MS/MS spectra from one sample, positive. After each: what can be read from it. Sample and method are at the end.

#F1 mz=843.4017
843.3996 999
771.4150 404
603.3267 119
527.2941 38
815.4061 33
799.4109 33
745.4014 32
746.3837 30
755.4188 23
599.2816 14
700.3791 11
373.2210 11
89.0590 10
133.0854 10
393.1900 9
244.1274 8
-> Tentative composition C41H56N8NaO10+. tR 6.7 min.
Peak formulas, by exact mass: 746.3837 C37H53N7NaO8+ (loss of C4H3NO2); 755.4188 C39H56N8NaO6+ (loss of C2O4); 771.4150 C39H56N8NaO7+ (loss of C2O3); 799.4109 C40H56N8NaO8+ (loss of CO2); 815.4061 C40H56N8NaO9+ (loss of CO); 843.3996 C41H56N8NaO10+ (precursor)

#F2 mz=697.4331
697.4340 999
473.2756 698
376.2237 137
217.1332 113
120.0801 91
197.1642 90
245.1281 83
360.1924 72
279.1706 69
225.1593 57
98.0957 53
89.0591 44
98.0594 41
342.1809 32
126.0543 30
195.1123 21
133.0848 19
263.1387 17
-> By mass alone: 120.0801 C8H10N+, 98.0957 C6H12N+, 89.0591 C4H9O2+. tR 6.7 min.

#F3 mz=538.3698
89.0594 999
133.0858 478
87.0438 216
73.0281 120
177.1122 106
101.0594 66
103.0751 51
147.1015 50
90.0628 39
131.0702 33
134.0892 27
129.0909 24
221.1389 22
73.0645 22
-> By mass alone: 89.0594 C4H9O2+, 87.0438 C4H7O2+, 73.0281 C3H5O2+. Often a marker: 89.0594 (polyethylene glycol unit); isomers are possible. tR 6.7 min.

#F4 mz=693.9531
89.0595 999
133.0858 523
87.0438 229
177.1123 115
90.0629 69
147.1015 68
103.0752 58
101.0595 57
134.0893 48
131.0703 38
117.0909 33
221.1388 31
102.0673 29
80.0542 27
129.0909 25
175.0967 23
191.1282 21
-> By mass alone: 147.1015 C7H15O3+, 89.0595 C4H9O2+, 87.0438 C4H7O2+. Often a marker: 89.0595 (polyethylene glycol unit); isomers are possible. tR 6.7 min.

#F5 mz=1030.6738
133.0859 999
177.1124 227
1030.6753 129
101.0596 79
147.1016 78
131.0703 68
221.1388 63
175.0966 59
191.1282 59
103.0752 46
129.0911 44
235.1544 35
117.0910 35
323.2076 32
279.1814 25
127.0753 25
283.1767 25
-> By mass alone: 147.1016 C7H15O3+, 131.0703 C6H11O3+, 101.0596 C5H9O2+. tR 6.8 min.

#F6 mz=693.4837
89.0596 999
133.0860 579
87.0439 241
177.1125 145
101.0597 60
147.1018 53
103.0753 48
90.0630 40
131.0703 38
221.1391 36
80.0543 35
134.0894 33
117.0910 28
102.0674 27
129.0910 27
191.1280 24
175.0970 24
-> Tentative composition C32H70NO14+. What was isolated is the M+1 isotope of that ion. tR 6.8 min.

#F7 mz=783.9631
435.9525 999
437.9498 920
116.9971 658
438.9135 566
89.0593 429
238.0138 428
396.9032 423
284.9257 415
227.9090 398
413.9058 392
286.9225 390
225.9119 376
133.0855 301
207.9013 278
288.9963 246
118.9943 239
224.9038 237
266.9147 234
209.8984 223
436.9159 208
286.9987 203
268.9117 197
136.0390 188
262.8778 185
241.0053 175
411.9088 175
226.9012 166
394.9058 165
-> By mass alone: 89.0593 C4H9O2+. Often a marker: 89.0593 (polyethylene glycol unit); isomers are possible. tR 6.8 min.

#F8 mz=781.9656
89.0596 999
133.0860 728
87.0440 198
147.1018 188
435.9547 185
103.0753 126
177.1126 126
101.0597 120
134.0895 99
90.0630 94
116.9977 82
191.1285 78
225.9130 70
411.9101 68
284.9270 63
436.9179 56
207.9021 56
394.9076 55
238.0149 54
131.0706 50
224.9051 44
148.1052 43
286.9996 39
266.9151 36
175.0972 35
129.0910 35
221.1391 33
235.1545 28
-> By mass alone: 147.1018 C7H15O3+, 131.0706 C6H11O3+, 103.0753 C5H11O2+, 101.0597 C5H9O2+, 89.0596 C4H9O2+, 87.0440 C4H7O2+. Often a marker: 89.0596 (polyethylene glycol unit); isomers are possible. tR 6.8 min.

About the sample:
Organism or sample type: Escherichia coli
Mass spectrometer: Orbitrap ID-X
Extract: XAD resin
Method: Orbitrap ID-X LC-MS/MS
Project: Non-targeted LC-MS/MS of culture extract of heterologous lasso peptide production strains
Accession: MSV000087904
